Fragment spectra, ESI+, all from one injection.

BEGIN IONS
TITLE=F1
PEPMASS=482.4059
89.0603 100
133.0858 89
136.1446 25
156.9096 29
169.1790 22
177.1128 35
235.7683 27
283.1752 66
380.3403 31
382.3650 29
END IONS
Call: [M+NH4]+ of C25H52O7; a weak lead is CCCCCCCCCCCCCOCCOCCOCCOCCOCCOCCO or something close to it. Retention 333 s. Collision energy 25.

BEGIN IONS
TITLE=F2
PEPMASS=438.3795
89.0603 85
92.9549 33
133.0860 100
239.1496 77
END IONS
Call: Tentative composition C23H52NO6+. Retention 334 s. Collision energy 25.
Structure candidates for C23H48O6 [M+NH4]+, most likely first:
  2-[2-[2-[2-(2-tridecoxyethoxy)ethoxy]ethoxy]ethoxy]ethanol, CCCCCCCCCCCCCOCCOCCOCCOCCOCCO 13%
  something else 87%
Peak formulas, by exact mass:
  239.1496 = C10H23O6+

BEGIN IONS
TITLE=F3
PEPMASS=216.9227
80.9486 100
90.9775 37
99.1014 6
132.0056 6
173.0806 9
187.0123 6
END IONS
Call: Likely salt cluster ion: C2O2ClF3Na3+. Retention 334 s. Collision energy 25.

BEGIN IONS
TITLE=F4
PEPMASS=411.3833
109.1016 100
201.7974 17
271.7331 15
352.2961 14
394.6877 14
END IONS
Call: Tentative composition C26H51O3+. Retention 335 s. Collision energy 25.
Structure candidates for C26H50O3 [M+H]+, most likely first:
  4-(oxolan-2-yl)butan-2-yl octadecanoate, CCCCCCCCCCCCCCCCCC(=O)OC(C)CCC1CCCO1 21%
  octyl (Z,12R)-12-hydroxyoctadec-9-enoate, CCCCCCCCOC(=O)CCCCCCCC=CCC(O)CCCCCC 5%
  6-(oxiran-2-yl)hexyl octadecanoate, CCCCCCCCCCCCCCCCCC(=O)OCCCCCCC1CO1 5%
  something else 69%
Peak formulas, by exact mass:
  109.1016 = C8H13+

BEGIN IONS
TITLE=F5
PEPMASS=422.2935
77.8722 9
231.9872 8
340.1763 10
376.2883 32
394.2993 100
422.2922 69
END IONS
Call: Precursor loses CO to 394.2993. Ranked ion formulas (unconfirmed): C23H41N3O2P+ 0.17. Retention 335 s. Collision energy 25.

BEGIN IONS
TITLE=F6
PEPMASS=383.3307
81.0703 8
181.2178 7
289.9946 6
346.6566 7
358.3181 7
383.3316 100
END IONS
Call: Tentative composition C27H43O+. This scan alone may not settle the call. Retention 335 s. Collision energy 25.

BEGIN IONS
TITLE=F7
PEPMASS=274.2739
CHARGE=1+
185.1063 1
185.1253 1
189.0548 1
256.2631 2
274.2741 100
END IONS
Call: Ion formula C16H36NO2+; adduct and structure open. This scan alone may not settle the call. Retention 336 s. Collision energy 25.

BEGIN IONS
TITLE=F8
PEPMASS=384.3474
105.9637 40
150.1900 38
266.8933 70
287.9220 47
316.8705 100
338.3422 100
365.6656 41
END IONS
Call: Tentative composition C23H46NO3+. Retention 336 s. Collision energy 25.

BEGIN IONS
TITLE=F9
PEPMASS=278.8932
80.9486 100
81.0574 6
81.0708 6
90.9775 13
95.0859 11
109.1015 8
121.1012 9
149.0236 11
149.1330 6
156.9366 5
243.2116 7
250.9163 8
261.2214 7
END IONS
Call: Likely inorganic or metal-containing ion. This scan alone may not settle the call. The spectrum may be mixed. Retention 336 s. Collision energy 25.

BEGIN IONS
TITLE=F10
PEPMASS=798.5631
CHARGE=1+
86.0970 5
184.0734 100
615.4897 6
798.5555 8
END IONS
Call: Likely the lipid PC 36:4;O (C44H80NO9P, [M+H]+). Retention 337 s. Collision energy 25.
Peak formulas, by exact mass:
  86.0970 = C5H12N+
  184.0734 = C5H15NO4P+

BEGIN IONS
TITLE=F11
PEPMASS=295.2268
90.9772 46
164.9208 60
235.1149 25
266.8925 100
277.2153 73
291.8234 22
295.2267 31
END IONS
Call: Tentative composition C18H31O3+. This scan alone may not settle the call. Some main peaks are unassigned, so the spectrum may be mixed. The spectrum may be mixed. Retention 337 s. Collision energy 25.

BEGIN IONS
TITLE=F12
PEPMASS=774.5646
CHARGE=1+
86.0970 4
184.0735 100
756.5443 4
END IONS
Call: Likely formula C42H80NO9P ([M+H]+, ion C42H81NO9P+). Class: Glycerophospholipids. Retention 337 s. Collision energy 25.
Peak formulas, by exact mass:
  86.0970 = C5H12N+
  184.0735 = C5H15NO4P+

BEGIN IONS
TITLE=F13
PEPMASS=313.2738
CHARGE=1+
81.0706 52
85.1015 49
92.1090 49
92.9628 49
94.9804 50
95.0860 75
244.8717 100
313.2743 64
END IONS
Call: Tentative composition C19H37O3+. Some main peaks are unassigned, so the spectrum may be mixed. Retention 337 s. Collision energy 25.

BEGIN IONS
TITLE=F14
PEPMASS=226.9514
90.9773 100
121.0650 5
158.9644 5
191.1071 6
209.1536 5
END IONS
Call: Likely salt cluster ion: C3HO4F3Na3+. Retention 337 s. Collision energy 25.

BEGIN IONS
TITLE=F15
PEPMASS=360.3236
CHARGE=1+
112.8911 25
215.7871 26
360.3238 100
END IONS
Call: Ion formula C22H43NNaO+; adduct and structure open. Another ion of the same compound would help confirm this. Retention 338 s. Collision energy 25.

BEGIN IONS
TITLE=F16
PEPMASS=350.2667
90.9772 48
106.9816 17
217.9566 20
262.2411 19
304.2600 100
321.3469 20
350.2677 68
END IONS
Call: Tentative composition C19H37NNaO3+. This scan alone may not settle the call. Retention 338 s. Collision energy 25.

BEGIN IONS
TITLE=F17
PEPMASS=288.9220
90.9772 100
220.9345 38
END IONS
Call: Likely inorganic or metal-containing ion. Retention 339 s. Collision energy 25.

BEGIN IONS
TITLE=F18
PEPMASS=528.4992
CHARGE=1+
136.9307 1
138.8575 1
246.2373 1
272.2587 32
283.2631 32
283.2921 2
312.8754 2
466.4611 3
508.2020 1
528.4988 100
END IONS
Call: Tentative composition C32H66NO4+. This scan alone may not settle the call. Retention 341 s. Collision energy 25.

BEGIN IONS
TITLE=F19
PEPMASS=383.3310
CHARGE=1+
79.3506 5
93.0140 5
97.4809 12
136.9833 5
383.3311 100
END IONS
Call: Tentative composition C27H43O+. This scan alone may not settle the call. Retention 343 s. Collision energy 25.

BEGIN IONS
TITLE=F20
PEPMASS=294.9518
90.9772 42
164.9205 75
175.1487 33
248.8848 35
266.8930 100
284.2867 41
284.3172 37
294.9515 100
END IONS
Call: Likely inorganic or metal-containing ion. This scan alone may not settle the call. The spectrum may be mixed. Retention 343 s. Collision energy 25.

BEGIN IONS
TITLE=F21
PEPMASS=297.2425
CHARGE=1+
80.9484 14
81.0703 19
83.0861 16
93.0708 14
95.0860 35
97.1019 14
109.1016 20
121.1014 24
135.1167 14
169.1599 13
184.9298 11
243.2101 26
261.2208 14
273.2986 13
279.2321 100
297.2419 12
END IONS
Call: Ion formula C18H33O3+; adduct and structure open. Retention 344 s. Collision energy 25.

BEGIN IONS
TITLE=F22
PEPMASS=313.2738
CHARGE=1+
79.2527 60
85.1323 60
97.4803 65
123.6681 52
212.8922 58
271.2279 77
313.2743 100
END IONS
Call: Ion formula C19H37O3+; adduct and structure open. This scan alone may not settle the call. Some main peaks are unassigned, so the spectrum may be mixed. Retention 345 s. Collision energy 25.

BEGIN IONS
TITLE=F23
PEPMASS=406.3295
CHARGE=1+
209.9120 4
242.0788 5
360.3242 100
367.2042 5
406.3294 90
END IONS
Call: Tentative composition C23H45NNaO3+. Retention 346 s. Collision energy 25.
Structure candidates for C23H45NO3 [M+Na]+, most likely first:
  Serinolamide A, CCCCCCCCCCCCCC=CCCC(=O)N(C)C(CO)COC 15%
  11-(dodecanoylamino)undecanoic acid, CCCCCCCCCCCC(=O)NCCCCCCCCCCC(=O)O 3%
  something else 82%
Peak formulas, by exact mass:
  360.3242 = C22H43NNaO+ (CH2O2 lost)
  406.3294 = precursor

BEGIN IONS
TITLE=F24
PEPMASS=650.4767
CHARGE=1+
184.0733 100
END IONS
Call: Likely the lipid PC 26:0 (C34H68NO8P, [M+H]+). Retention 347 s. Collision energy 25.
Peak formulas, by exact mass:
  184.0733 = C5H15NO4P+

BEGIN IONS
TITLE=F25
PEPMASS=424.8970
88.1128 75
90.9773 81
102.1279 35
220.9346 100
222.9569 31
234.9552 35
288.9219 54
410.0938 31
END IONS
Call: Likely inorganic or metal-containing ion. The spectrum may be mixed. Retention 347 s. Collision energy 25.

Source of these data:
Organism: Homo sapiens
MS platform: Thermo Q Exactive Orbitrap
Method: positive ion mode
Material: renal cancer cells
Medium: DMEM with 10% fetal bovine serum
Genotype: STBD1 knockdown (shSTBD1)
Extract: methanol-chloroform lipid extraction
Strain: RCC4
Dataset: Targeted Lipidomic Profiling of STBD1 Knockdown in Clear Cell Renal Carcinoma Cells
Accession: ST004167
